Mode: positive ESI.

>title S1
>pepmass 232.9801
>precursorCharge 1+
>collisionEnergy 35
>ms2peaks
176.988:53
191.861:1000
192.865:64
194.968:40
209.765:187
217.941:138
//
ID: Likely inorganic or metal-containing ion. (p = 0.80). Retention time: 11.3 min.

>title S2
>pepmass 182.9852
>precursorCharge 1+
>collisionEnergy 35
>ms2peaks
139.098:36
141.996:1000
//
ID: Likely inorganic or metal-containing ion. A better scan would help confirm this. (p = 0.78). Retention time: 11.2 min.

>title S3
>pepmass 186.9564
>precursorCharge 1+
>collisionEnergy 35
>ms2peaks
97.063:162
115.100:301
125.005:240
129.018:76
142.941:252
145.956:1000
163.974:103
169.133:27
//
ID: Likely inorganic or metal-containing ion. A better scan would help confirm this. (p = 0.78). Retention time: 11.2 min.

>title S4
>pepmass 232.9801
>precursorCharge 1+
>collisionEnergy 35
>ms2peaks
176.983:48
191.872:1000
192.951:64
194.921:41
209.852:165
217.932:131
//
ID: Likely inorganic or metal-containing ion. A better scan would help confirm this. (p = 0.78). Retention time: 11.2 min.

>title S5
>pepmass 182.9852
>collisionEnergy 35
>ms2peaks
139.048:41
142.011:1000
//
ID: Likely inorganic or metal-containing ion. A better scan would help confirm this. (p = 0.78). Retention time: 11.3 min.

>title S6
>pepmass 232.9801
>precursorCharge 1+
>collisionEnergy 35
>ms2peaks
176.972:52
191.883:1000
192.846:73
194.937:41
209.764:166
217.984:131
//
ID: Likely inorganic or metal-containing ion. (p = 0.80). Retention time: 11.3 min.

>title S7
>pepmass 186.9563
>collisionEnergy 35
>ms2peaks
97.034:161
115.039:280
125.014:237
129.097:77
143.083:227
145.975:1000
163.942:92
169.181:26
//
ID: Likely inorganic or metal-containing ion. A better scan would help confirm this. (p = 0.78). Retention time: 11.3 min.

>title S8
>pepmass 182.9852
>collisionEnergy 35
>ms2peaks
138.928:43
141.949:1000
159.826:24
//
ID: Likely inorganic or metal-containing ion. A better scan would help confirm this. (p = 0.78). Retention time: 11.3 min.

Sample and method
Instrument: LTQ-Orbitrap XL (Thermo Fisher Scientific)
Sample metadata: a blank or control run
Project: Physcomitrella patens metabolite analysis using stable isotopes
